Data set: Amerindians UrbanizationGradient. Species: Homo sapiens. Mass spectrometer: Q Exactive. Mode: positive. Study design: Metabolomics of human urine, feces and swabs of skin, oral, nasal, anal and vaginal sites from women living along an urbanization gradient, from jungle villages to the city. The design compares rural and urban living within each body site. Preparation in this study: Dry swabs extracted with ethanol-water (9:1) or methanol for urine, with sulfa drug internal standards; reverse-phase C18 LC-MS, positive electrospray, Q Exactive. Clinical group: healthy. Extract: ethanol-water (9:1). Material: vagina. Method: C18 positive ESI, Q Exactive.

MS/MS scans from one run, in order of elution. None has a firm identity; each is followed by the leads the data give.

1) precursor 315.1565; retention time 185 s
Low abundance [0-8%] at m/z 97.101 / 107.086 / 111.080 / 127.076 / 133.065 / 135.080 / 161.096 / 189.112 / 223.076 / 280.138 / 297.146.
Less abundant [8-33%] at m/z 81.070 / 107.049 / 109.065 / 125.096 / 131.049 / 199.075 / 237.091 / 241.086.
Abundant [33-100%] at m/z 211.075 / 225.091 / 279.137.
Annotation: Tentative composition C17H24NaO4+. This ion alone may not settle the call.

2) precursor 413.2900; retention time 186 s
Less abundant [8-33%] at m/z 71.050 [C4H7O+] / 93.070 [C7H9+] / 109.101 [C8H13+] / 121.101 / 135.080 / 149.096 [C10H13O+] / 153.091 [C9H13O2+] / 165.091 [C10H13O2+] / 165.127 [C11H17O+].
Abundant [33-100%] at m/z 81.070 [C6H9+] / 85.065 [C5H9O+] / 95.086 [C7H11+] / 99.044 [C5H7O2+] / 107.086 [C8H11+] / 109.065 [C7H9O+] / 123.080 / 125.096 / 127.076 [C7H11O2+] / 127.112 [C8H15O+] / 133.101 / 155.107 [C9H15O2+] / 163.112 [C11H15O+].
Annotation: Tentative composition C23H41O6+. Confidence 0.64.

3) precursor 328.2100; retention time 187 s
Abundant [33-100%] at m/z 59.050 [C3H7O+] / 71.049 [C4H7O+] / 81.070 [C6H9+] / 83.049 [C5H7O+] / 93.070 [C7H9+] / 95.049 [C6H7O+] / 95.086 [C7H11+] / 99.044 [C5H7O2+] / 107.086 [C8H11+] / 109.065 [C7H9O+] / 123.080 / 125.096 / 127.075 [C7H11O2+] / 135.080 / 149.097 [C10H13O+] / 151.112 [C10H15O+] / 153.091 [C9H13O2+] / 183.102 [C10H15O3+] / 265.143 [C15H21O4+ loss of C2H9NO] / 275.164 [C17H23O3+ loss of 2 H2O + NH3] / 291.194 / 293.174 [C17H25O4+ loss of H2O + NH3].
Annotation: Tentative composition C17H30NO5+. A better scan would help confirm this. Confidence 0.86.
